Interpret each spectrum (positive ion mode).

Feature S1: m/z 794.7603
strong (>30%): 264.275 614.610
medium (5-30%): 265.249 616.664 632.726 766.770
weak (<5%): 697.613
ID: Best ion formula, uncertain: C50H100NO5+. This scan alone may not settle the call. RT 4207 s.
Peaks: 614.610 = C38H80NO4+

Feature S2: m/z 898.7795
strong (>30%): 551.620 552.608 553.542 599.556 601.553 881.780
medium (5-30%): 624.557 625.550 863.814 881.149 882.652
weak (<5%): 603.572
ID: Composition C57H104NO6+; not identified further. Class: Glycerolipids. This scan alone may not settle the call. RT 4211 s.
Peaks: 881.780 = C57H103NO5+•; 624.557 = C38H74NO5+; 603.572 = C40H75O3+; 601.553 = C40H73O3+; 552.608 = C37H78NO+

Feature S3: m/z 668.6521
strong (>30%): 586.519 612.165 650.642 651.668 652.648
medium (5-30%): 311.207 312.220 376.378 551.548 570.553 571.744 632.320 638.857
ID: C42H86NO4+; most likely C42H85NO4 as [M+H]+. No structure assigned. RT 4213 s.

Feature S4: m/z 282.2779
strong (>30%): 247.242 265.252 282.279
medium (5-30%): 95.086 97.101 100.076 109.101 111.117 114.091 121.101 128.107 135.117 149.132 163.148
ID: Tentatively the lipid FA 18:1 amide (C18H35NO, [M+H]+). RT 4213 s.
Peaks: 282.279 = C18H36NO+ (precursor); 265.252 = C18H33O+; 247.242 = C18H31+; 149.132 = C11H17+; 135.117 = C10H15+; 128.107 = C7H14NO+; 121.101 = C9H13+; 114.091 = C6H12NO+; 111.117 = C8H15+; 109.101 = C8H13+; 100.076 = C5H10NO+; 97.101 = C7H13+; 95.086 = C7H11+

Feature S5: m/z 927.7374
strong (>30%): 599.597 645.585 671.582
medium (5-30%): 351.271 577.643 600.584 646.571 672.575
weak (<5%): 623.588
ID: Composition C59H100NaO6+; not identified further. This scan alone may not settle the call. RT 4216 s.

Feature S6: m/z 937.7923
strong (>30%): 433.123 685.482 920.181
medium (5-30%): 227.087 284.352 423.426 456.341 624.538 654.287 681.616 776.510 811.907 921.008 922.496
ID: Best ion formula, uncertain: C59H105N2O6+. This ion alone may not settle the call. RT 4217 s.

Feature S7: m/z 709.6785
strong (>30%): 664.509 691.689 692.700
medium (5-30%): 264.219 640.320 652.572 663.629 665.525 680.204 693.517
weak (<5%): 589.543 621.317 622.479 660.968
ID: Best ion formula, uncertain: C44H89N2O4+. This ion alone may not settle the call. Much of the strong signal is not assigned to this ion. RT 4222 s.

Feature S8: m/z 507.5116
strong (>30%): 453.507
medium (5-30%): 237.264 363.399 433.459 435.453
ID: Best ion formula, uncertain: C34H67O2+. This scan alone may not settle the call. RT 4224 s.

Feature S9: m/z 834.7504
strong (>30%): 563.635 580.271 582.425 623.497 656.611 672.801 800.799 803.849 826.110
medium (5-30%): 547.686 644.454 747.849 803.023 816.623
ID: Best ion formula, uncertain: C52H100NO6+. RT 4225 s.

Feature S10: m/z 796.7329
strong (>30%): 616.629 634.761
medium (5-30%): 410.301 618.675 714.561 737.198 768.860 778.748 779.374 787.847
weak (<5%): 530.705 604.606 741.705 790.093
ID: Composition C49H98NO6+; not identified further. This scan alone may not settle the call. RT 4231 s.

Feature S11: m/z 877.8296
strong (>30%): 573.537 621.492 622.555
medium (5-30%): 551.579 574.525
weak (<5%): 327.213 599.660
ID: Best ion formula, uncertain: C55H109N2O5+. This ion alone may not settle the call. RT 4238 s.

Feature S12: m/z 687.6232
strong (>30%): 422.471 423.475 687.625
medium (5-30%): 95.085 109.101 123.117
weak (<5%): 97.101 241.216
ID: Best ion formula, uncertain: C43H84NaO4+. This ion alone may not settle the call. RT 4255 s.

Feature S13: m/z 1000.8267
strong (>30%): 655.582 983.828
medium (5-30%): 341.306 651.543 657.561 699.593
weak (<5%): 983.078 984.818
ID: Best ion formula, uncertain: C65H110NO6+. RT 4257 s.
Peaks: 983.828 = C65H109NO5+•; 699.593 = C45H79O5+; 657.561 = C46H73O2+; 655.582 = C47H75O+; 651.543 = C39H73NO6+•; 341.306 = C21H41O3+

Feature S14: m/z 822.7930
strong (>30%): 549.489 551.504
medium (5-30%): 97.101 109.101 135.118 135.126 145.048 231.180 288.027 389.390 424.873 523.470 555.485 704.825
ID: Fragments with one fitting formula: 109.101 C8H13+, 97.101 C7H13+. RT 4259 s.

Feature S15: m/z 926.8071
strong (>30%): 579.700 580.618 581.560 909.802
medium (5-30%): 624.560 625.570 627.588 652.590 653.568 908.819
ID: Best ion formula, uncertain: C59H106NO6+. The selected precursor is its M+2 isotope peak. RT 4263 s.

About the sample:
Species: Mus musculus
MS platform: LTQ Orbitrap Velos
Time: 4 days
Treatment: mock (PBS)
Strain: C57BL/6J
Method: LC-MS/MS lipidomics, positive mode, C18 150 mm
Extract: MPLEx chloroform/methanol, lipid phase
Material: brain cortex
Project: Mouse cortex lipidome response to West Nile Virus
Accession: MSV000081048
